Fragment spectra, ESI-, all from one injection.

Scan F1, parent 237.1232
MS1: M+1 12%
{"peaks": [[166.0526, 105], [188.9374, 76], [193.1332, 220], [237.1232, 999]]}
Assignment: Tentative composition C12H17N2O3-. A better scan would help confirm this. RT = 16.2 min Energy setting: 35.

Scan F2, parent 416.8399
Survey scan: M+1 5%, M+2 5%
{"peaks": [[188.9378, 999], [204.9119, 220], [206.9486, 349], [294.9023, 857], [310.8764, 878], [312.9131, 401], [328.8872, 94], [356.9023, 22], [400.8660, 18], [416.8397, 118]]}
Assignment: Reads as inorganic or metal-containing ion. Estimated probability 0.80. RT = 16.8 min Energy setting: 35.

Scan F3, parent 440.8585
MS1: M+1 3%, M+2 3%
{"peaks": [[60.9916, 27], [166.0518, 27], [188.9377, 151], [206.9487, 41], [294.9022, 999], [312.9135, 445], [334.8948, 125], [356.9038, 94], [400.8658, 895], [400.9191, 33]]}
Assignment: Reads as inorganic or metal-containing ion. Estimated probability 0.80. RT = 16.2 min Energy setting: 35.

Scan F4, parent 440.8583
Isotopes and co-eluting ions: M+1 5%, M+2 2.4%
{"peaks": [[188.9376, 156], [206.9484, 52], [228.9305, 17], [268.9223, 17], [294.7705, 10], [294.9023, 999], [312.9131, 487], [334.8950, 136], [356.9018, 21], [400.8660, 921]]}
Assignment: Reads as inorganic or metal-containing ion. Estimated probability 0.80. RT = 16.6 min Energy setting: 35.

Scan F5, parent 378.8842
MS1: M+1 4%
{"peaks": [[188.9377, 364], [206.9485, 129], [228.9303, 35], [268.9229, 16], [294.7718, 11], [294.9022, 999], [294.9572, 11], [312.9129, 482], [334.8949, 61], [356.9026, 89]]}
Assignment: Reads as inorganic or metal-containing ion. Estimated probability 0.80. RT = 16.6 min Energy setting: 35.

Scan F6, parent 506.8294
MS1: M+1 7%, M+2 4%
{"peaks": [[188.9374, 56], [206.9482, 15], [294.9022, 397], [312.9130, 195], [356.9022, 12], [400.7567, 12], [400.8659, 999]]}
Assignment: Reads as inorganic or metal-containing ion. Estimated probability 0.80. RT = 16.7 min Energy setting: 35.

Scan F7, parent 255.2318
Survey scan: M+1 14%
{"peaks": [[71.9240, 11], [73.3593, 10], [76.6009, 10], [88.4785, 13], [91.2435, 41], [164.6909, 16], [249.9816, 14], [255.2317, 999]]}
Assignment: Composition C16H31O2-; not identified further. A better scan would help confirm this. RT = 16.3 min Energy setting: 35.

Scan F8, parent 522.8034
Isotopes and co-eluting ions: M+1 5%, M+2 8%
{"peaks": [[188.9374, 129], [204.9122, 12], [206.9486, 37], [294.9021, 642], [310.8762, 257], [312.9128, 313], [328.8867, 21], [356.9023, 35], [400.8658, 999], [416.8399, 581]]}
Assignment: Reads as inorganic or metal-containing ion. Estimated probability 0.80. RT = 16.8 min Energy setting: 35.

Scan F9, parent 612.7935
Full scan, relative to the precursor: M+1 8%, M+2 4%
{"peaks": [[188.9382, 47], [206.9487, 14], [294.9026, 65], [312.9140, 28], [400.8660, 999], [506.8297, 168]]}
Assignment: Reads as inorganic or metal-containing ion. Estimated probability 0.80. RT = 16.7 min Energy setting: 35.

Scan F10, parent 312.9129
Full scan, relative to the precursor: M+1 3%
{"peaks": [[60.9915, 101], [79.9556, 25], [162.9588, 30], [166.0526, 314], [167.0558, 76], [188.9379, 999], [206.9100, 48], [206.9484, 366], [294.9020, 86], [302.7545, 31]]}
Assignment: Reads as inorganic or metal-containing ion. Estimated probability 0.80. RT = 16.1 min Energy setting: 35.

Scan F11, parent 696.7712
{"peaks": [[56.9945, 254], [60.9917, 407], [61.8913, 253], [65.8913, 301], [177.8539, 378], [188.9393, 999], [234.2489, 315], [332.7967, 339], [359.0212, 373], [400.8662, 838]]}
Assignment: Reads as inorganic or metal-containing ion. Estimated probability 0.65. RT = 16.5 min Energy setting: 35.

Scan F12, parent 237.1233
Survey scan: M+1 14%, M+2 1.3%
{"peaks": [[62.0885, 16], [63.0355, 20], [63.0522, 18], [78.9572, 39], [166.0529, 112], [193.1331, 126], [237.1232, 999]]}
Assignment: Tentative composition C12H17N2O3-. A better scan would help confirm this. RT = 15.8 min Energy setting: 35.

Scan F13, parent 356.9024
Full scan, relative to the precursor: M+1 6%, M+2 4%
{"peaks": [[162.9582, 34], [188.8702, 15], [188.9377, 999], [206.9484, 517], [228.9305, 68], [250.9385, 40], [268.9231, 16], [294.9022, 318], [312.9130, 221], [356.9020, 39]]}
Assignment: Reads as inorganic or metal-containing ion. Estimated probability 0.80. RT = 16.6 min Energy setting: 35.

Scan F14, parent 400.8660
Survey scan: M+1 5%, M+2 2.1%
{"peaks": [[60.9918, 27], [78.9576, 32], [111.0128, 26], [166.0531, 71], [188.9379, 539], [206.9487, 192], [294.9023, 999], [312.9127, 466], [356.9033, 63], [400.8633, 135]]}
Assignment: Reads as inorganic or metal-containing ion. Estimated probability 0.80. RT = 16.0 min Energy setting: 35.

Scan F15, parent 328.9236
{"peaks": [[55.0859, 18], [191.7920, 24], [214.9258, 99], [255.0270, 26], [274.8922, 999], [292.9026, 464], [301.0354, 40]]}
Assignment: Reads as inorganic or metal-containing ion. Estimated probability 0.80. RT = 15.9 min Energy setting: 35.

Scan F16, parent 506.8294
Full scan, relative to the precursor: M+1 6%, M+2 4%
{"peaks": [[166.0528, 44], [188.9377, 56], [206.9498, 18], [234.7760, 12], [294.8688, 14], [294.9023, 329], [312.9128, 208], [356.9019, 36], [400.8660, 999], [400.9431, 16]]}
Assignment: Reads as inorganic or metal-containing ion. Estimated probability 0.80. RT = 16.2 min Energy setting: 35.

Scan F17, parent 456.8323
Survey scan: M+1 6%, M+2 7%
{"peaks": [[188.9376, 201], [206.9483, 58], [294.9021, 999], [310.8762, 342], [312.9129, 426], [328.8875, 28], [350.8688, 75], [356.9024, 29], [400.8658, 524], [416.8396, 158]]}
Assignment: Reads as inorganic or metal-containing ion. Estimated probability 0.80. RT = 16.8 min Energy setting: 35.

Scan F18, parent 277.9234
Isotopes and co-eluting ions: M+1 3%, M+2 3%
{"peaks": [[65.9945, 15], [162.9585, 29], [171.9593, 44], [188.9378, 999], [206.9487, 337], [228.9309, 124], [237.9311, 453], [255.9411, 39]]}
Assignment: Reads as inorganic or metal-containing ion. Estimated probability 0.80. RT = 16.7 min Energy setting: 35.

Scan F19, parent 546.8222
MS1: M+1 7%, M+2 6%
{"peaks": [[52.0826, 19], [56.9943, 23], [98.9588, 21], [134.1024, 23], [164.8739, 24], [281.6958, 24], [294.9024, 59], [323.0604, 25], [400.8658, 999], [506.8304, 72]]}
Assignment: Reads as inorganic or metal-containing ion. Estimated probability 0.80. RT = 16.3 min Energy setting: 35.

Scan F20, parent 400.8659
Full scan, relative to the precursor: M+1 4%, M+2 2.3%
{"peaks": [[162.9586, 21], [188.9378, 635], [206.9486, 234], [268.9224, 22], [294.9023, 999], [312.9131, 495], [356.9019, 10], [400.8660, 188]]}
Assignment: Reads as inorganic or metal-containing ion. Estimated probability 0.80. RT = 16.5 min Energy setting: 35.

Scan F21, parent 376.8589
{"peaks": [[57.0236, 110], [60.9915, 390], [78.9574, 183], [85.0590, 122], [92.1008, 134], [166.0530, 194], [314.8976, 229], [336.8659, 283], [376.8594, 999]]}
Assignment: Reads as inorganic or metal-containing ion. Estimated probability 0.80. RT = 15.9 min Energy setting: 35.

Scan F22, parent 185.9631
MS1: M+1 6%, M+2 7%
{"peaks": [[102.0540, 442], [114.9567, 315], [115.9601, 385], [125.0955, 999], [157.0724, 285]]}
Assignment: Reads as inorganic or metal-containing ion. A better scan would help confirm this. Estimated probability 0.78. RT = 16.1 min Energy setting: 35.

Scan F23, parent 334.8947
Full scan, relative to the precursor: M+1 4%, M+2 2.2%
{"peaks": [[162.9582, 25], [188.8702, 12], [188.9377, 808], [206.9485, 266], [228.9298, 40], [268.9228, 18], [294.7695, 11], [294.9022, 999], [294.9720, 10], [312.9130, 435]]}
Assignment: Reads as inorganic or metal-containing ion. Estimated probability 0.80. RT = 16.5 min Energy setting: 35.

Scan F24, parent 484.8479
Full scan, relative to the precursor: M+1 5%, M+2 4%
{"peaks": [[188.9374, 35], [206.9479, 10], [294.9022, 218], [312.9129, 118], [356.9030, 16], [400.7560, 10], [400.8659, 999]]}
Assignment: Reads as inorganic or metal-containing ion. Estimated probability 0.80. RT = 16.8 min Energy setting: 35.

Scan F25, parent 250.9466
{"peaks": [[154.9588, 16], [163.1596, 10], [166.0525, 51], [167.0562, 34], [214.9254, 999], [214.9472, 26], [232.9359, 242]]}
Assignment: Reads as inorganic or metal-containing ion. Estimated probability 0.80. RT = 15.8 min Energy setting: 35.

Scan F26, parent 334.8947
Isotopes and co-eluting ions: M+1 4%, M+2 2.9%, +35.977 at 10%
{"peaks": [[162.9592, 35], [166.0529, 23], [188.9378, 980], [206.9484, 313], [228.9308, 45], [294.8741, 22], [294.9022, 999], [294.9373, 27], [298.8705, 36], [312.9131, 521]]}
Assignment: Reads as inorganic or metal-containing ion. Estimated probability 0.80. RT = 16.1 min Energy setting: 35.

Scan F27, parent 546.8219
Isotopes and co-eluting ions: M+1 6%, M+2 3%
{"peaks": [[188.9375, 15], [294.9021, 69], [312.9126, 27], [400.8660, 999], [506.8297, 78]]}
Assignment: Reads as inorganic or metal-containing ion. Estimated probability 0.80. RT = 16.7 min Energy setting: 35.

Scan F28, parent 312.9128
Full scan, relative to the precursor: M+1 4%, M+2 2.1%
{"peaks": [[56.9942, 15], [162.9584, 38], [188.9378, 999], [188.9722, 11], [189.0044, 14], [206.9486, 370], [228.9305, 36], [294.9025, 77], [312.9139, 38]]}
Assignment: Reads as inorganic or metal-containing ion. Estimated probability 0.80. RT = 16.6 min Energy setting: 35.

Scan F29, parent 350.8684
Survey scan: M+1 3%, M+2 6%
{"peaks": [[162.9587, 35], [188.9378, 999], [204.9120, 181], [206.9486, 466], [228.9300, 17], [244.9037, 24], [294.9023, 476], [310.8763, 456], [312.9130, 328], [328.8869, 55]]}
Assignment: Reads as inorganic or metal-containing ion. Estimated probability 0.80. RT = 16.8 min Energy setting: 35.

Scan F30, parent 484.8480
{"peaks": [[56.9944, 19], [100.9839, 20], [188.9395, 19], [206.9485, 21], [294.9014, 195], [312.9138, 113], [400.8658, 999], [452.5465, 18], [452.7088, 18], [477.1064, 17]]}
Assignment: Reads as inorganic or metal-containing ion. Estimated probability 0.80. RT = 16.3 min Energy setting: 35.

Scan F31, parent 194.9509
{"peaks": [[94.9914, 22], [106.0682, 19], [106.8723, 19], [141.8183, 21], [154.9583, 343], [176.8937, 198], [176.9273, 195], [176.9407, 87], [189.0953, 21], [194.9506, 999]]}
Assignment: Reads as inorganic or metal-containing ion. Estimated probability 0.80. RT = 16.0 min Energy setting: 35.

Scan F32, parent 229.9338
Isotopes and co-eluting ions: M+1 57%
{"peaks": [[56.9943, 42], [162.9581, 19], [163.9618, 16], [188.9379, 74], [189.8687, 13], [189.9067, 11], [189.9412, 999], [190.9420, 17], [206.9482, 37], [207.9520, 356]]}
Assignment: Reads as inorganic or metal-containing ion. Estimated probability 0.80. RT = 16.7 min Energy setting: 35.

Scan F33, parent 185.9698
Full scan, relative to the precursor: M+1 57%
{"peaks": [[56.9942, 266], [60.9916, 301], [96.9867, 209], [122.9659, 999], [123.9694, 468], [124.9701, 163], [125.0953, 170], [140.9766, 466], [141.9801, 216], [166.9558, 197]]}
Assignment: Reads as inorganic or metal-containing ion. Estimated probability 0.80. RT = 16.4 min Energy setting: 35.

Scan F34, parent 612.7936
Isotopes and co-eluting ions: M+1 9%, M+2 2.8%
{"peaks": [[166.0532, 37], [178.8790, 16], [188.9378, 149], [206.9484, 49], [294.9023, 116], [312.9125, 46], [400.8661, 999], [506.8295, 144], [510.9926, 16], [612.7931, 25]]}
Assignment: Reads as inorganic or metal-containing ion. Estimated probability 0.80. RT = 16.3 min Energy setting: 35.

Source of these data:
Organism or sample type: Mus musculus
Acquired on: Thermo Q Exactive Orbitrap
This injection: time: embryonic day 18; health: normal pregnancy (euglycemic); genotype: wild type dam; material: maternal serum; treatment: 13C-glucose infusion of dam for 3 hours
Title: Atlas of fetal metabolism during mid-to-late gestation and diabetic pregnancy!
